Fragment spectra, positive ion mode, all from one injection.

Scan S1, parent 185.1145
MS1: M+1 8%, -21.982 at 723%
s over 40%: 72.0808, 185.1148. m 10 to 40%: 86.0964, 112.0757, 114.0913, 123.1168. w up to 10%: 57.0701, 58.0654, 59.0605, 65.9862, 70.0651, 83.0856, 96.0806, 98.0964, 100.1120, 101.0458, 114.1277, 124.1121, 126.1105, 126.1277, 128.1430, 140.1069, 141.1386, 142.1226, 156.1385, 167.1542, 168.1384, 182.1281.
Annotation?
Low-mass fragments fit 114.0913 C6H12NO+, 112.0757 C6H10NO+. Retention time: 5.5 min.

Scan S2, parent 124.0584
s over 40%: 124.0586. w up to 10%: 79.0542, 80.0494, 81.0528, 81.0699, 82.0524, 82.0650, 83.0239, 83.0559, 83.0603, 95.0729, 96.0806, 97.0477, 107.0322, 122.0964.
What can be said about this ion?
Ion formula C6H7N2O+; adduct and structure open. The selected precursor is its M+1 isotope peak. The spectrum may be mixed. Retention time: 5.6 min.

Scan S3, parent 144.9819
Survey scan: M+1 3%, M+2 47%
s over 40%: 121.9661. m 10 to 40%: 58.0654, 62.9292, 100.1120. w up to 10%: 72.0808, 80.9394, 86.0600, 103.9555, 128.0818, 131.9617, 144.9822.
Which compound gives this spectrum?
Likely inorganic or metal-containing ion. This scan alone may not settle the call. (p = 0.78). Retention time: 5.4 min.

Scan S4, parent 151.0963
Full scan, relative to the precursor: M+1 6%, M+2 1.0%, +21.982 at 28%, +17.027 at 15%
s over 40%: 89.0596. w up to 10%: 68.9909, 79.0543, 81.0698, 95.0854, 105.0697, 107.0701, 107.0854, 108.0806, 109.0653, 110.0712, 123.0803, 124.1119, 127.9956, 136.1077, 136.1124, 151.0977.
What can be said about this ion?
Likely Triethylene glycol, OCCOCCOCCO (C6H14O4, [M+H]+). Class: Organooxygen compounds. This scan alone may not settle the call. (p = 0.72). Retention time: 5.5 min.
Annotated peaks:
89.0596 C4H9O2+ (piece *CCOCCO)
151.0977 precursor
Candidates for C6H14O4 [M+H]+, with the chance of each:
0.72 Triethylene glycol, OCCOCCOCCO
0.28 other

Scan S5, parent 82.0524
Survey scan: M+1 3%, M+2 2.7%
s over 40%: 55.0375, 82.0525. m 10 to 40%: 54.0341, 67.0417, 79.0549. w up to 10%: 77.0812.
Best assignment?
Low-mass fragments fit 54.0341 C3H4N+. Retention time: 5.5 min.

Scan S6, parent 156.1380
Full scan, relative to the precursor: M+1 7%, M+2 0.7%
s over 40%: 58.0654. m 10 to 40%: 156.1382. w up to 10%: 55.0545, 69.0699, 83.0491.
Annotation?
Likely Triacetonamine, CC1(C)CC(=O)CC(C)(C)N1 (C9H17NO, [M+H]+). Class: Piperidines. (p = 0.86). Retention time: 5.6 min.
Annotated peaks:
58.0654 C3H8N+ (loss of C6H10O)
83.0491 C5H7O+ (loss of C4H11N)
156.1382 precursor
Candidates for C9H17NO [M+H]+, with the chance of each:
0.86 Triacetonamine, CC1(C)CC(=O)CC(C)(C)N1
0.14 other

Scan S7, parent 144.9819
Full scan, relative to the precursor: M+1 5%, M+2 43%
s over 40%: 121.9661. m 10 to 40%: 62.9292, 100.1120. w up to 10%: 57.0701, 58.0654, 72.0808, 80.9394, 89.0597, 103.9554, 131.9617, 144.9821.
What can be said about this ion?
Likely inorganic or metal-containing ion. This scan alone may not settle the call. (p = 0.78). Retention time: 5.7 min.

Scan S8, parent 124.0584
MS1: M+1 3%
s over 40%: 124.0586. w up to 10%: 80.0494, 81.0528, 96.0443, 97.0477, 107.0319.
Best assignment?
Best ion formula, uncertain: C6H7N2O+. The selected precursor is its M+1 isotope peak. Retention time: 5.5 min.

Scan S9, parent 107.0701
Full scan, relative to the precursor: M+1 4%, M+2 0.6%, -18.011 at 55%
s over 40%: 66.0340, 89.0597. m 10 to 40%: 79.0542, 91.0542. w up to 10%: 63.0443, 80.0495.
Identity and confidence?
Likely Diethylene glycol, OCCOCCO (C4H10O3, [M+H]+). Class: Organooxygen compounds. (p = 0.79). Retention time: 5.7 min.
Annotated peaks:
63.0443 C2H7O2+ (loss of C2H4O)
89.0597 C4H9O2+ (loss of H2O)
Candidates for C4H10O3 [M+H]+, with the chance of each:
0.79 Diethylene glycol, OCCOCCO
0.21 other

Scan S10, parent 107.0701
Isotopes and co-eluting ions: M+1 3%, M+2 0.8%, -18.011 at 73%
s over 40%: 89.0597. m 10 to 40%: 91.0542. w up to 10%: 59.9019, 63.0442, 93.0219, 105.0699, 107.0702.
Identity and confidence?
Tentatively Diethylene glycol, OCCOCCO or a related isomer (C4H10O3, [M+H]+). Class: Organooxygen compounds. (p = 0.52). Retention time: 5.4 min.
Annotated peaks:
63.0442 C2H7O2+ (loss of C2H4O)
89.0597 C4H9O2+ (loss of H2O)
107.0702 precursor
Candidates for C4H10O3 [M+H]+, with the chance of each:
0.47 Diethylene glycol, OCCOCCO
0.53 other

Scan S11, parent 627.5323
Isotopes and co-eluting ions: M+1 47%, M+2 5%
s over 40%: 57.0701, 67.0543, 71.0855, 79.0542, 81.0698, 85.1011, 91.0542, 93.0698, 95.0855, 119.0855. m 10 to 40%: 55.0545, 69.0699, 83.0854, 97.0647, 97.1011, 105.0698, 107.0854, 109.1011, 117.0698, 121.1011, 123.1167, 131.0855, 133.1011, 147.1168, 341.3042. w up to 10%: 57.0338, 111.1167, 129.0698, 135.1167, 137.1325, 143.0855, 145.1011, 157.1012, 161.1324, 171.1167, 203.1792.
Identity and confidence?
Best ion formula, uncertain: C41H71O4+. (p = 0.51). Retention time: 5.4 min.
Annotated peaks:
55.0545 C4H7+
57.0338 C3H5O+
57.0701 C4H9+
67.0543 C5H7+
69.0699 C5H9+
71.0855 C5H11+
79.0542 C6H7+
81.0698 C6H9+
83.0854 C6H11+
85.1011 C6H13+
91.0542 C7H7+
93.0698 C7H9+
95.0855 C7H11+
97.0647 C6H9O+
97.1011 C7H13+
105.0698 C8H9+
107.0854 C8H11+
109.1011 C8H13+
111.1167 C8H15+
117.0698 C9H9+
119.0855 C9H11+
121.1011 C9H13+
123.1167 C9H15+
129.0698 C10H9+
131.0855 C10H11+
133.1011 C10H13+
135.1167 C10H15+
137.1325 C10H17+
143.0855 C11H11+
145.1011 C11H13+
147.1168 C11H15+
157.1012 C12H13+
161.1324 C12H17+
171.1167 C13H15+
203.1792 C15H23+
341.3042 C21H41O3+

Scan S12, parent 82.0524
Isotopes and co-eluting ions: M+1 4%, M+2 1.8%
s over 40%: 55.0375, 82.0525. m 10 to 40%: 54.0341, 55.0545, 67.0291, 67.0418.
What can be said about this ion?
Low-mass fragments fit 67.0291 C3H3N2+, 54.0341 C3H4N+. Retention time: 5.7 min.

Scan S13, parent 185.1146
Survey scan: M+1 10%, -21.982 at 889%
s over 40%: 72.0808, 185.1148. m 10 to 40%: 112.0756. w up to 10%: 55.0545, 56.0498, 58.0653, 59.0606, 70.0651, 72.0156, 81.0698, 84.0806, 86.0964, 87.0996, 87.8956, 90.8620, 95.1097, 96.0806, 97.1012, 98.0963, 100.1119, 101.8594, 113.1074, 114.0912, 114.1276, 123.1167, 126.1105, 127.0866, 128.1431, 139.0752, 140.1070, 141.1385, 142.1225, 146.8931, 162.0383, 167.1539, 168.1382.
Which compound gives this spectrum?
Low-mass fragments fit 140.1070 C8H14NO+, 114.0912 C6H12NO+, 112.0756 C6H10NO+. Retention time: 5.4 min.

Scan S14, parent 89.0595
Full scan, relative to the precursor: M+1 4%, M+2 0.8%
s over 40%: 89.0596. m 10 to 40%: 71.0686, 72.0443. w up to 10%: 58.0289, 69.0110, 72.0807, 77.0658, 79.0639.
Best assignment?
Best ion formula, uncertain: C4H9O2+. Possibly formed in the source. Retention time: 5.6 min.

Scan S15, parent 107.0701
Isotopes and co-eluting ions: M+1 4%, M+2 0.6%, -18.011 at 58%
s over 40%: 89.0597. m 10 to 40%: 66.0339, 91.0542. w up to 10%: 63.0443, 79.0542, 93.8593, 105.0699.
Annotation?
Likely Diethylene glycol, OCCOCCO (C4H10O3, [M+H]+). Class: Organooxygen compounds. This scan alone may not settle the call. (p = 0.76). Retention time: 5.5 min.
Annotated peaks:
89.0597 C4H9O2+ (loss of H2O)
Candidates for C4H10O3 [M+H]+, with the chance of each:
0.76 Diethylene glycol, OCCOCCO
0.24 other

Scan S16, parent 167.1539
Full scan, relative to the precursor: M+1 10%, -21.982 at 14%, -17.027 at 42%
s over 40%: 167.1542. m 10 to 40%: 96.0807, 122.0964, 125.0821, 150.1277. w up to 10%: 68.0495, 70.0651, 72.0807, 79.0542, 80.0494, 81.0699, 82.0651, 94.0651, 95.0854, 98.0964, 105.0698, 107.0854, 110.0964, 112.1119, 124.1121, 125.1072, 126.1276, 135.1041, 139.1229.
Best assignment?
Ion formula C10H19N2+; adduct and structure open. Class: Organonitrogen compounds. (p = 0.99). Retention time: 5.6 min.
Annotated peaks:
70.0651 C4H8N+ (loss of C6H11N)
72.0807 C4H10N+ (loss of C6H9N)
81.0699 C6H9+ (loss of C4H10N2)
96.0807 C6H10N+ (loss of C4H9N)
98.0964 C6H12N+ (loss of C4H7N)
112.1119 C7H14N+ (loss of C3H5N)
122.0964 C8H12N+ (loss of C2H7N)
124.1121 C8H14N+ (loss of C2H5N)
125.1072 C7H13N2+ (loss of C3H6)
126.1276 C8H16N+ (loss of C2H3N)
139.1229 C8H15N2+ (loss of C2H4)
150.1277 C10H16N+ (loss of NH3)
167.1542 precursor

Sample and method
Organism: Mus musculus
Mass spectrometer: Thermo Exactive Plus Orbitrap
This injection: method: HILIC, positive mode; treatment: cystine starvation; time: 9 h; material: bone marrow-derived macrophages; genotype: wild type; chromatography: HILIC; XBridge BEH Amide (150 x 2.1mm, 2.5um)
Title: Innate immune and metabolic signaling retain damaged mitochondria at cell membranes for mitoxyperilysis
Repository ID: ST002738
